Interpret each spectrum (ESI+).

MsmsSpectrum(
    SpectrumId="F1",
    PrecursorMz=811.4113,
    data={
    571.3257: (7, "C33H47O8+"),
    631.3498: 7,
    689.3839: (5, "C38H57O11+"),
    751.3873: (22, "C39H59O14+ loss of C2H4O2"),
    752.3969: (7, "C39H60O14+•"),
    807.4908: 6,
    807.5377: 7,
    809.4283: 25,
    809.5346: 7,
    811.4110: (100, "C41H63O16+ (precursor)")
}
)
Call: Best ion formula, uncertain: C41H63O16+. This scan alone may not settle the call. RT 6.5 min.
Possible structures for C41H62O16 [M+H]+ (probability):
  CCOCC1C2(C)CCC3C(C)(C(OC(C)=O)C(OC(C)=O)C4(C)C3(O)CC(C)C3OC34C(=O)OC)C2C(OC(C)=O)C(OC(C)=O)C1(COC)C(C)OC(C)=O: 8%
  CCOCC1(C(C)OC(C)=O)C(OC(C)=O)C(OC(C)=O)C2C(C)(CCC3C2(C)C(OC(C)=O)C(OC(C)=O)C2(C)C3(O)CC(C)C3OC32C(=O)OC)C1COC: 7%
  something else: 85%

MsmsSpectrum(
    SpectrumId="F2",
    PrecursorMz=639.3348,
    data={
    257.2242: 7,
    339.2202: 11,
    357.2290: 7,
    399.2490: (6, "C23H36NaO4+"),
    459.2726: (7, "C25H40NaO6+"),
    519.2886: (11, "C27H44NaO8+"),
    579.3152: 25,
    580.3201: 6,
    637.3572: 26,
    639.3375: (100, "C31H52NaO12+ (precursor)")
}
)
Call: Best ion formula, uncertain: C31H52NaO12+. This scan alone may not settle the call. RT 6.5 min.

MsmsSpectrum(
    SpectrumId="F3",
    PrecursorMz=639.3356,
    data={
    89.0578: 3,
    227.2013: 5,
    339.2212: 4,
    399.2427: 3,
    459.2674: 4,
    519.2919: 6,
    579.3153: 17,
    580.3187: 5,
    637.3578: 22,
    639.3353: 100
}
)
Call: Best ion formula, uncertain: C31H52NaO12+. This scan alone may not settle the call. RT 6.5 min.

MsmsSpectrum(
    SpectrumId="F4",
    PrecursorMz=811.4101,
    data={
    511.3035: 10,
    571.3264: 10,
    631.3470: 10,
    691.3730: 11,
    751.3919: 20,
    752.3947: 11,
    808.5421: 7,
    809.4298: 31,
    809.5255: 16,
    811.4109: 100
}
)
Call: Best ion formula, uncertain: C39H64NaO16+. This scan alone may not settle the call. RT 6.5 min.

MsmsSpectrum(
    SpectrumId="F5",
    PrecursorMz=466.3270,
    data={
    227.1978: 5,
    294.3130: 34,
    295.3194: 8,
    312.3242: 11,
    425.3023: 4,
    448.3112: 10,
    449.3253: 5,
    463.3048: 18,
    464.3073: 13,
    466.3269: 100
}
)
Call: Composition C23H49NO6P+; not identified further. This scan alone may not settle the call. RT 6.5 min.

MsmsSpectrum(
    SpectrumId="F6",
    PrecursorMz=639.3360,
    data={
    133.0999: (4, "C10H13+"),
    227.1987: (7, "C14H27O2+"),
    399.2505: (7, "C23H36NaO4+"),
    459.2681: (10, "C25H40NaO6+"),
    519.2955: (10, "C29H43O8+"),
    577.3347: (4, "C30H50NaO9+ loss of CH2O3"),
    579.3130: (20, "C29H48NaO10+ loss of C2H4O2"),
    580.3160: 7,
    637.3579: 18,
    639.3356: (100, "C31H52NaO12+ (precursor)")
}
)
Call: Best ion formula, uncertain: C31H52NaO12+. This scan alone may not settle the call. RT 6.5 min.

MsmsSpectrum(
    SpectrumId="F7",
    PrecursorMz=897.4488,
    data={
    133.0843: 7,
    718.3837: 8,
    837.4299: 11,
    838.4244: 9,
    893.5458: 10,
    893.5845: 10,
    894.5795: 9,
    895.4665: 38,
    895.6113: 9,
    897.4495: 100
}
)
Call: Best ion formula, uncertain: C43H70NaO18+. This scan alone may not settle the call. RT 6.5 min.

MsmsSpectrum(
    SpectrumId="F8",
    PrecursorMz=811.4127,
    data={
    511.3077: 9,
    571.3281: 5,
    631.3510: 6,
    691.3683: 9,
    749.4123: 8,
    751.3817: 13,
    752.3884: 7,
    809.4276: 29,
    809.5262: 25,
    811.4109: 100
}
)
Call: Best ion formula, uncertain: C41H63O16+. This scan alone may not settle the call. RT 6.5 min.

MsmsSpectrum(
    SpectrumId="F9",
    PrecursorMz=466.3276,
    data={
    155.0077: 5,
    205.1958: (3, "C15H25+"),
    294.3141: (30, "C20H40N+"),
    295.3162: 6,
    312.3237: (13, "C20H42NO+"),
    407.2394: 4,
    448.3184: (10, "C23H47NO5P+ loss of H2O"),
    463.2990: 10,
    464.3073: 8,
    466.3292: (100, "C23H49NO6P+ (precursor)")
}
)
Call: Composition C23H49NO6P+; not identified further. This scan alone may not settle the call. RT 6.5 min.

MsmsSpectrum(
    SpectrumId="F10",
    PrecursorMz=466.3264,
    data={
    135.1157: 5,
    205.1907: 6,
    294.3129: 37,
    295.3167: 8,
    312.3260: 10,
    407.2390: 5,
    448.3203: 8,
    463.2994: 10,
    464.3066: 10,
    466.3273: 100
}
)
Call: Best ion formula, uncertain: C23H49NO6P+. This scan alone may not settle the call. RT 6.5 min.

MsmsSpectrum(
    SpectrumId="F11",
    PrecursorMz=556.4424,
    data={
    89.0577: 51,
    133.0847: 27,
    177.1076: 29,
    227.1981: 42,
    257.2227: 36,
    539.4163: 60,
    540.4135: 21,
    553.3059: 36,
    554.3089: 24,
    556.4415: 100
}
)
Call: Likely formula C28H58O9 ([M+NH4]+, ion C28H62NO9+). RT 6.6 min.

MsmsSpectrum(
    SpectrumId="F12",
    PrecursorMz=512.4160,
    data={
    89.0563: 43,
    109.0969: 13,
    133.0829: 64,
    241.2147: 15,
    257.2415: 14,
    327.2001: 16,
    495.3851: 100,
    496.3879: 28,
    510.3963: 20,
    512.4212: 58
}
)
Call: Formula: undetermined. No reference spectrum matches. RT 6.6 min.

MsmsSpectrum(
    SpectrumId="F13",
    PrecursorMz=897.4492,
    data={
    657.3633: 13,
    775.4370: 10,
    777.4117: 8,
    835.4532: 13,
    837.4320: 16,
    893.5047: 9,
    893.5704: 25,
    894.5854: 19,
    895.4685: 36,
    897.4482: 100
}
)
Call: Best ion formula, uncertain: C43H70NaO18+. This scan alone may not settle the call. RT 6.6 min.

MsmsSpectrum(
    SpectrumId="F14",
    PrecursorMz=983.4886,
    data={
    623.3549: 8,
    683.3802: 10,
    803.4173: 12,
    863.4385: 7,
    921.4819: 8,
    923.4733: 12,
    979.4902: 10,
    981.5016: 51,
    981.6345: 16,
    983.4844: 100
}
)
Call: Best ion formula, uncertain: C47H76NaO20+. This scan alone may not settle the call. RT 6.6 min.

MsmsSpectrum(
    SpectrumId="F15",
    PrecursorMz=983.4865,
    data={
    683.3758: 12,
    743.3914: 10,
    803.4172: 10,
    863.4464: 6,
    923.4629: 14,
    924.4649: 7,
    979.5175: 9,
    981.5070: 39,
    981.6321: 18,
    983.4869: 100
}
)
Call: Best ion formula, uncertain: C47H76NaO20+. This scan alone may not settle the call. RT 6.6 min.

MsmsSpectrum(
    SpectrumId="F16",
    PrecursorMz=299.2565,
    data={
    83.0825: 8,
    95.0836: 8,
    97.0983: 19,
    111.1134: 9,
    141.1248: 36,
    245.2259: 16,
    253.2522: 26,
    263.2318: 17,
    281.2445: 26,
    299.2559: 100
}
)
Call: Composition C18H35O3+; not identified further. This scan alone may not settle the call. RT 6.6 min.

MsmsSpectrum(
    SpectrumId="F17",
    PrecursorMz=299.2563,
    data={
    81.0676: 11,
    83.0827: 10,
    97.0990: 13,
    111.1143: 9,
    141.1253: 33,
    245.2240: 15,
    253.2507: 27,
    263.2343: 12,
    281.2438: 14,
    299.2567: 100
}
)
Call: Composition C18H35O3+; not identified further. This scan alone may not settle the call. RT 6.6 min.

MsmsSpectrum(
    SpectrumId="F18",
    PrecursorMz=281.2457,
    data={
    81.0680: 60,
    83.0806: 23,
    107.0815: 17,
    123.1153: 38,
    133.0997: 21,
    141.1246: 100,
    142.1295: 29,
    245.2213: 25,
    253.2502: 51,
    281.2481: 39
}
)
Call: Composition C18H33O2+; not identified further. This scan alone may not settle the call. Much of the strong signal is not assigned to this ion. RT 6.6 min.

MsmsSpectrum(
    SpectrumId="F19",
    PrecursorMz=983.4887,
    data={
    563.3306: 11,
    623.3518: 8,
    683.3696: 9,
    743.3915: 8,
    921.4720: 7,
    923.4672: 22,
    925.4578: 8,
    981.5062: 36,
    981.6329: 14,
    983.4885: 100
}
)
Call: Losses from the precursor: C2H4O2 to 923.4672. Formula: undetermined. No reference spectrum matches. RT 6.6 min.

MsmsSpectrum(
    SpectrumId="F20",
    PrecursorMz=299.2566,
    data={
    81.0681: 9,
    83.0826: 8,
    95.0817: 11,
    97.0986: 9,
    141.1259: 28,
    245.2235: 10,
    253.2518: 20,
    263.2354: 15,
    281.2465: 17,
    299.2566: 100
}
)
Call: Composition C18H35O3+; not identified further. This scan alone may not settle the call. RT 6.6 min.

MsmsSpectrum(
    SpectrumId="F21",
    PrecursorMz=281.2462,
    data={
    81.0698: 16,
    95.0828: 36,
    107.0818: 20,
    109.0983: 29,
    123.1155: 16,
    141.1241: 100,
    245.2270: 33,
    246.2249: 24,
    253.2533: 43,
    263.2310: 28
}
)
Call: Best ion formula, uncertain: C18H33O2+. Much of the strong signal is not assigned to this ion. RT 6.6 min.

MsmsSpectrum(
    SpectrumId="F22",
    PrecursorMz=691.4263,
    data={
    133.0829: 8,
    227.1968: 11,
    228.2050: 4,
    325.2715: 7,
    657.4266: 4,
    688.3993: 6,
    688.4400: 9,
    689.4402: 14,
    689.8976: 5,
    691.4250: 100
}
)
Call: Best ion formula, uncertain: C33H64NaO13+. This ion alone may not settle the call. RT 6.6 min.

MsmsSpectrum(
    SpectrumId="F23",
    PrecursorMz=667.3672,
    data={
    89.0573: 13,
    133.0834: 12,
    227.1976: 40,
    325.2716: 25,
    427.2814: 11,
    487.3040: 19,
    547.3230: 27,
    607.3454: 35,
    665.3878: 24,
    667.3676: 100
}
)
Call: Losses from the precursor: C2H4O2 to 607.3454, C6H12O6 to 487.3040. Formula: undetermined. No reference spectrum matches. RT 6.6 min.

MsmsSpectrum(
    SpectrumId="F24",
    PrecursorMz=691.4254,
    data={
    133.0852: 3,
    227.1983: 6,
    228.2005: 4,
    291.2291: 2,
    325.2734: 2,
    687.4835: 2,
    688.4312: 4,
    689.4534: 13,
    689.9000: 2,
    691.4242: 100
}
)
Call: Best ion formula, uncertain: C33H64NaO13+. This ion alone may not settle the call. RT 6.6 min.

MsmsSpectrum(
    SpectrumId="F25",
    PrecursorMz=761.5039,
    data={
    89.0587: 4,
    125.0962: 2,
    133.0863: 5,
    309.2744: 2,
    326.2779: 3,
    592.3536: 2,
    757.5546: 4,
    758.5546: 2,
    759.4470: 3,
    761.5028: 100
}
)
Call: Best ion formula, uncertain: C40H73O13+. This scan alone may not settle the call. RT 6.7 min.

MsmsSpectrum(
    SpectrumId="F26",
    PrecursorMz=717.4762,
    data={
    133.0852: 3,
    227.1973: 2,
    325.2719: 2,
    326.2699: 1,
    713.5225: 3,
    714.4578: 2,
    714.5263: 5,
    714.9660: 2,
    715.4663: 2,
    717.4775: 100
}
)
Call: Best ion formula, uncertain: C38H69O12+. This scan alone may not settle the call. RT 6.7 min.

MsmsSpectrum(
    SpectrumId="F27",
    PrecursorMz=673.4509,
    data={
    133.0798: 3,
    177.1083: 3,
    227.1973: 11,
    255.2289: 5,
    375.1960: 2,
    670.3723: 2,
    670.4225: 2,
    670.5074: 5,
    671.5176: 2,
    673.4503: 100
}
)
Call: Best ion formula, uncertain: C36H65O11+. This scan alone may not settle the call. RT 6.7 min.

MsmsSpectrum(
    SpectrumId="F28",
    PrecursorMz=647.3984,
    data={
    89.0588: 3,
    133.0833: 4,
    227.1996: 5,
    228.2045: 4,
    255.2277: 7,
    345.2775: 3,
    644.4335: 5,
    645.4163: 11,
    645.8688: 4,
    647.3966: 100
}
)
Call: Small ions: 89.0588 C4H9O2+. Possible markers: 89.0588 (polyethylene glycol unit). Formula: undetermined. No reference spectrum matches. RT 6.7 min.

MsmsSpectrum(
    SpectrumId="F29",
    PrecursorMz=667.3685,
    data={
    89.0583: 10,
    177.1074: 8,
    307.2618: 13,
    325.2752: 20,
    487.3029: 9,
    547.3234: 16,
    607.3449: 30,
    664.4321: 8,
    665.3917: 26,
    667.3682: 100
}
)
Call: Losses from the precursor: C2H4O2 to 607.3449, C6H12O6 to 487.3029. Formula: undetermined. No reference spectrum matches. RT 6.7 min.

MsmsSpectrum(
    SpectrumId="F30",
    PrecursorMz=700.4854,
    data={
    87.0418: 27,
    133.0818: 9,
    135.1195: 7,
    193.0451: 6,
    227.1986: (100, "C14H27O2+"),
    228.2011: 23,
    305.8654: 6,
    697.3712: 28,
    698.4446: 12,
    700.4852: (79, "C34H70NO13+ (precursor)")
}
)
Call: Tentatively CCCCCCCCCCCC(=O)OCCOCCOCCOCCOCCOCCOCCOCCOCCOCCOC(C)=O or a related isomer (C34H66O13, [M+NH4]+). This scan alone may not settle the call. RT 6.7 min.
Possible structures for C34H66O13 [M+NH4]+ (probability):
  CCCCCCCCCCCC(=O)OCCOCCOCCOCCOCCOCCOCCOCCOCCOCCOC(C)=O: 69%
  CCCCCCCCCCCC(=O)OCCOCCOCCOCCOCCOCCOCCOCCOCCOCCC(=O)OC: 3%
  something else: 28%

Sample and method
Sample origin: Homo sapiens
Acquired on: maXis
Study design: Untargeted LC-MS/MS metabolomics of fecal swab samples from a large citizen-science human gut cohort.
Material: feces
Extract: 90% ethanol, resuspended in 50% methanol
Clinical group: unhealthy (not otherwise specified)
Title: AmericanGut3K dataset
